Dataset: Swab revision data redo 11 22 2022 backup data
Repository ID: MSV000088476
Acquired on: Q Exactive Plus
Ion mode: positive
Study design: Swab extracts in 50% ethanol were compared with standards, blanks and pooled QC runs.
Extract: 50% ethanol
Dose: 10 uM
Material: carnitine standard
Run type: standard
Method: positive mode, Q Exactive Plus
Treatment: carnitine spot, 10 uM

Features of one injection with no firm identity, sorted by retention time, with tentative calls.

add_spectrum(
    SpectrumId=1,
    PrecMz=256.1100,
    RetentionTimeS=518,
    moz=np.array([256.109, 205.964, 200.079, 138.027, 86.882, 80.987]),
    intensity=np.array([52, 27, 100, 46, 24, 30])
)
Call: Ion formula probably C13H19ClNO2+. This scan alone may not settle the call.

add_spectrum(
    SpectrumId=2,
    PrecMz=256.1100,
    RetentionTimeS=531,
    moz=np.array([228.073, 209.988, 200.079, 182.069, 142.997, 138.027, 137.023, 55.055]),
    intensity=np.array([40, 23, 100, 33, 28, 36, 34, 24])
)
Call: Ion formula probably C13H19ClNO2+. This scan alone may not settle the call.

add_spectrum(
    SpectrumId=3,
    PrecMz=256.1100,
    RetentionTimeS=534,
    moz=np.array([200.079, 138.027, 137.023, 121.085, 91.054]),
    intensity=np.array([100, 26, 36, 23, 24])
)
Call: Ion formula probably C13H19ClNO2+. This scan alone may not settle the call.

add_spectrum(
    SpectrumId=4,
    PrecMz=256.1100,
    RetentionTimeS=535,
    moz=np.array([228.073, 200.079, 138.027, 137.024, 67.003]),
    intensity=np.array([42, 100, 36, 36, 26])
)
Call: Ion formula probably C13H19ClNO2+. This scan alone may not settle the call.

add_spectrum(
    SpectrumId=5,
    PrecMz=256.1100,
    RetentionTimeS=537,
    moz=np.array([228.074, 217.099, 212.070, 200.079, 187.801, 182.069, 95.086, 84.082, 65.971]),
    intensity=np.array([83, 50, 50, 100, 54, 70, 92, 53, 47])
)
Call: Ion formula probably C13H19ClNO2+. This scan alone may not settle the call.

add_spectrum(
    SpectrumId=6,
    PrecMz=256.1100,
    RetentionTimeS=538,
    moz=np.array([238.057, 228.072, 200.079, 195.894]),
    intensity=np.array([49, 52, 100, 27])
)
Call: Ion formula probably C13H19ClNO2+. This scan alone may not settle the call.

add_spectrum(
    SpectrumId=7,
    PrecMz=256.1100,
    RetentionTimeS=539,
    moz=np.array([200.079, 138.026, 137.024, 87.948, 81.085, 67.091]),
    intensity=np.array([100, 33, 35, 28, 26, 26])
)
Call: Ion formula probably C13H19ClNO2+. This scan alone may not settle the call.

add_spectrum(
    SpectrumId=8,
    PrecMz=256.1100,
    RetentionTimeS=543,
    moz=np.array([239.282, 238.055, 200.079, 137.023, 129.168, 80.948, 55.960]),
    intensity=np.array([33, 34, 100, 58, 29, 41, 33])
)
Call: Ion formula probably C13H19ClNO2+. This scan alone may not settle the call.

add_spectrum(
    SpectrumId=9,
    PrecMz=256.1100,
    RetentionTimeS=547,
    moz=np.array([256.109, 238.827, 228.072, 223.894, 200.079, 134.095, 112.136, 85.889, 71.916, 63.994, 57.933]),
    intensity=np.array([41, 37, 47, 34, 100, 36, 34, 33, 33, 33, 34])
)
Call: Ion formula probably C13H19ClNO2+. This scan alone may not settle the call.

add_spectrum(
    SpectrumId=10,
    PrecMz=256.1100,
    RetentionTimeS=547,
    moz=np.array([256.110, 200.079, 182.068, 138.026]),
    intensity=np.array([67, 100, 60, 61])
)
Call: Ion formula probably C13H19ClNO2+. This scan alone may not settle the call.

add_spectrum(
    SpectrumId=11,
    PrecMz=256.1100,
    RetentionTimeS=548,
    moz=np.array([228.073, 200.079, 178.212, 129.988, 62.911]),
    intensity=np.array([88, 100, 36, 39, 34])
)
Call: Ion formula probably C13H19ClNO2+. This scan alone may not settle the call.

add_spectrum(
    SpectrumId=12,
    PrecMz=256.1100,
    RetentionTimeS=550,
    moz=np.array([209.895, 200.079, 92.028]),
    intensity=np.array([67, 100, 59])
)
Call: Ion formula probably C13H19ClNO2+. This scan alone may not settle the call.

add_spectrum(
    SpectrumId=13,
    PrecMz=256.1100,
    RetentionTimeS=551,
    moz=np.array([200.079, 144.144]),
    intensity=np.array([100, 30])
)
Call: Ion formula probably C13H19ClNO2+. This scan alone may not settle the call.

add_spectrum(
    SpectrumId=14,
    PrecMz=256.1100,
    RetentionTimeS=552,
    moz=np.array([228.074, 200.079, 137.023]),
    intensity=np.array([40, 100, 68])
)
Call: Ion formula probably C13H19ClNO2+. This scan alone may not settle the call.

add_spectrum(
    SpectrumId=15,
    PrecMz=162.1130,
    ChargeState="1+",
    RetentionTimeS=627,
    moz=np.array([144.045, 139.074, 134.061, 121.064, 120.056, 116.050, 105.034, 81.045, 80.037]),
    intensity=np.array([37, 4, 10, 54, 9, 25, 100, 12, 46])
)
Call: Ion formula probably C7H16NO3+. This scan alone may not settle the call.
